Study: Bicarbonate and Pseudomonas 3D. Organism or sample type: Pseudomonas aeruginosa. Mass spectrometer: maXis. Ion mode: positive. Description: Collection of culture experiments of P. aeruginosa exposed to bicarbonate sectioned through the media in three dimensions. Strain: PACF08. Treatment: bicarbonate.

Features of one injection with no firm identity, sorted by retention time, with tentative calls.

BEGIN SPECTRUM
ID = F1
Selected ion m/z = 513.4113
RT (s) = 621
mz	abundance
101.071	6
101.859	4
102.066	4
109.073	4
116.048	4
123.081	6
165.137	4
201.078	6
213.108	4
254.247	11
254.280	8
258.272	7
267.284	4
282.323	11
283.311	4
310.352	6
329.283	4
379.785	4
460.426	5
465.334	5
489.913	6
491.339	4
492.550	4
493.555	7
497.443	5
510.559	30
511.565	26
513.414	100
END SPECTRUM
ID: Small ions: 123.081 C8H11O+, 101.071 C4H9N2O+. No formula scored well. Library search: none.

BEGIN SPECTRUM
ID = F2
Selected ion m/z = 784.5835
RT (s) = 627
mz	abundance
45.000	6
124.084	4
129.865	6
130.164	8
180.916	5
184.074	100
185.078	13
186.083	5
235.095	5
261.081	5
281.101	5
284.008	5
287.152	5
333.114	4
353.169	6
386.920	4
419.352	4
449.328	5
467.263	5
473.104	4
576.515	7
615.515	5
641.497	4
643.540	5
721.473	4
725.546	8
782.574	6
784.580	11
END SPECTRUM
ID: Probably PC 36:3, C44H82NO8P, as [M+H]+.
Fragment ions: 235.095 C13H15O4+ | 419.352 C27H47O3+ | 449.328 C27H45O5+ | 643.540 C38H76O5P+ | 725.546 C42H78O7P+ loss of C2H5NO | 784.580 precursor

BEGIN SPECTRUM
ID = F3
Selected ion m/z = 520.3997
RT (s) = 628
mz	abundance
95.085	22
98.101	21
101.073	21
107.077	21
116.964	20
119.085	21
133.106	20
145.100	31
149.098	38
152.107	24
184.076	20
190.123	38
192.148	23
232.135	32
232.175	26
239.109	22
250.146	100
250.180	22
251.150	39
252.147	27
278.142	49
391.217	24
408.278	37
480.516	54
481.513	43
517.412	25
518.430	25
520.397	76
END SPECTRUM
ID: Small ions: 119.085 C9H11+, 95.085 C7H11+. No formula scored well. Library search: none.

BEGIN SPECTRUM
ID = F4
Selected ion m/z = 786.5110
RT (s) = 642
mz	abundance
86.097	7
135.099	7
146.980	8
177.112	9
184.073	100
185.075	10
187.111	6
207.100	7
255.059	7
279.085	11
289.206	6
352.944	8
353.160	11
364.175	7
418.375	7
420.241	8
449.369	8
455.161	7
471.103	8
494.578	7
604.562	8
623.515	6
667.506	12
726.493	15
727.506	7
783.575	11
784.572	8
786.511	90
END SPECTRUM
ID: Losses from the precursor: C2H4O2 to 726.493. Small ions: 86.097 C5H12N+. No formula scored well. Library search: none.

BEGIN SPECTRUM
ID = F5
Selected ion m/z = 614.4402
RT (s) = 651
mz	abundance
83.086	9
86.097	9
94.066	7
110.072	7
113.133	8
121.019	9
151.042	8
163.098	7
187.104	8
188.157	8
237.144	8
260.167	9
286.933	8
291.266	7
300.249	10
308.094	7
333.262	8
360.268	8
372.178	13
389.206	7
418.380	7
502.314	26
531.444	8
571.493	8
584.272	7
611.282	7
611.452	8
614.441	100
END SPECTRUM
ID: Small ions: 113.133 C8H17+, 94.066 C6H8N+, 86.097 C5H12N+, 83.086 C6H11+. Possible markers: 86.097 (leucine or isoleucine immonium). No formula scored well. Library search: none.

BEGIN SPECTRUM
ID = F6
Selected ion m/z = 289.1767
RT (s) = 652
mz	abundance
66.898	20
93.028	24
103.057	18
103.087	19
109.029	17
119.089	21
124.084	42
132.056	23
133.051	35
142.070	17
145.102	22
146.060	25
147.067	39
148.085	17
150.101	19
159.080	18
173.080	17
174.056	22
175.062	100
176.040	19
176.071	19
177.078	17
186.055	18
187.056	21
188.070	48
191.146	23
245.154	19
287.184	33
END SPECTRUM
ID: Ion formula probably C13H25N2O5+. This spectrum alone may not be enough to confirm it.

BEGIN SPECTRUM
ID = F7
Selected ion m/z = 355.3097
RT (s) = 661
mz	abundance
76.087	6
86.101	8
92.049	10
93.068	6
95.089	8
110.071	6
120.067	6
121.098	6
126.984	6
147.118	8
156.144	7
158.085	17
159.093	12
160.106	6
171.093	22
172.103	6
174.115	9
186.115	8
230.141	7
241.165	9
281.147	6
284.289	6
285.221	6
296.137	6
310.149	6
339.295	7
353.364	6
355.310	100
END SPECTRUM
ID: Small ions: 147.118 C11H15+, 76.087 C2H10N3+. No formula scored well. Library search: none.
